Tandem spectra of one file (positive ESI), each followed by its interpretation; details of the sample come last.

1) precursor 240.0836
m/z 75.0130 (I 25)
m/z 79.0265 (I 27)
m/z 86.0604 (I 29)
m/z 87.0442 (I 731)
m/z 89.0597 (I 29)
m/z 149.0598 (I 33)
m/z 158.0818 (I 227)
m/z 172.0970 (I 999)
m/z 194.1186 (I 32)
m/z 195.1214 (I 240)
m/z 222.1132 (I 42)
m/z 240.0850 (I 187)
No confident formula. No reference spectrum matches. Retention time: 300 s.

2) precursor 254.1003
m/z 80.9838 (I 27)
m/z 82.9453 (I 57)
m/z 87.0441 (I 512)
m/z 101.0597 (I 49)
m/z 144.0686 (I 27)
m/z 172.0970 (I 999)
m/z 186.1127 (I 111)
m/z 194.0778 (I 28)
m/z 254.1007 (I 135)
Tentatively 2-[acetyl(2-acetyloxyethyl)amino]ethyl acetate, CC(=O)OCCN(CCOC(C)=O)C(C)=O (C10H17NO5, [M+Na]+). Likely class: Carboxylic acids and derivatives. (p = 0.65). Retention time: 301 s.
Ranked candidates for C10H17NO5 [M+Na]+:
2-[acetyl(2-acetyloxyethyl)amino]ethyl acetate, CC(=O)OCCN(CCOC(C)=O)C(C)=O, p=0.65
not listed, p=0.35
Annotated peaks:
254.1007 = precursor
186.1127 = C9H16NO3+ (CHNaO2 lost)
172.0970 = C8H14NO3+ (C2H3NaO2 lost)
101.0597 = C5H9O2+ (C5H8NNaO3 lost)
87.0441 = C4H7O2+ (C6H10NNaO3 lost)

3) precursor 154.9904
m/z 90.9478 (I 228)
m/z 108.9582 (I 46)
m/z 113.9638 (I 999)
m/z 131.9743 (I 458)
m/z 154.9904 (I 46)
Likely inorganic or metal-containing ion. (p = 0.80). Retention time: 309 s.

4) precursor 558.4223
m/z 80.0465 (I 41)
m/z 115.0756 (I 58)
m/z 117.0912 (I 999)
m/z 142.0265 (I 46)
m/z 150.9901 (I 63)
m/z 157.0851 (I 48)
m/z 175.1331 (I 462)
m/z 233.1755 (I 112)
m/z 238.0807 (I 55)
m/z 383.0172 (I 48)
Tentatively PPG (9), CC(O)COC(C)COC(C)COC(C)COC(C)COC(C)COC(C)COC(C)COC(C)CO (C27H56O10, [M+NH4]+). Likely class: Organooxygen compounds. (p = 0.65). Retention time: 311 s.
Ranked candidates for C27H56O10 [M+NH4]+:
PPG (9), CC(O)COC(C)COC(C)COC(C)COC(C)COC(C)COC(C)COC(C)COC(C)CO, p=0.65
not listed, p=0.35
Annotated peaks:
233.1755 = C12H25O4+
175.1331 = C9H19O3+
157.0851 = C8H13O3+
117.0912 = C6H13O2+
115.0756 = C6H11O2+

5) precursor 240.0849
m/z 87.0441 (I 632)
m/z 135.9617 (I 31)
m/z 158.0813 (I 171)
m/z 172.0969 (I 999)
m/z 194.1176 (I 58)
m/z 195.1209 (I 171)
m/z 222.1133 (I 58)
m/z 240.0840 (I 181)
No confident formula. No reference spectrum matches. Retention time: 321 s.

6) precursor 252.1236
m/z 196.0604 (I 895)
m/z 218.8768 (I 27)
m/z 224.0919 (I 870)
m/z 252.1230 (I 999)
Tentatively CCOC(=O)c1cc(C(=O)OCC)c(C)nc1C (C13H17NO4, [M+H]+). (p = 0.54). Retention time: 330 s.
Ranked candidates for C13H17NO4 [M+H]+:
CCOC(=O)c1cc(C(=O)OCC)c(C)nc1C, p=0.54
not listed, p=0.46
Annotated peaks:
252.1230 = precursor
224.0919 = C11H14NO4+ (C2H4 lost)
196.0604 = C9H10NO4+ (C4H8 lost)

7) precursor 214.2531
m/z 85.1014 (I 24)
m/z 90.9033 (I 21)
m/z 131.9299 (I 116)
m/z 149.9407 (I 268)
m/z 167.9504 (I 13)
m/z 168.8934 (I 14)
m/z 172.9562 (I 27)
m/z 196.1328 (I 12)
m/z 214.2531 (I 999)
Tentative composition C14H32N+. Retention time: 331 s.

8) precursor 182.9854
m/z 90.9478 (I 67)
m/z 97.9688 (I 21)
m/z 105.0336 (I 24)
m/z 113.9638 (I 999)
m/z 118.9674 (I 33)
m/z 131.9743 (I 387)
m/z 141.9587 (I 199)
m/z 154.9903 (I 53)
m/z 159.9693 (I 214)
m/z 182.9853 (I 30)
Likely inorganic or metal-containing ion. (p = 0.80). Retention time: 331 s.

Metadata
Instrument: Q-Exactive
Run type: pooled QC
Project: DOM Scripps Pier - 02162016 - concentration
Accession: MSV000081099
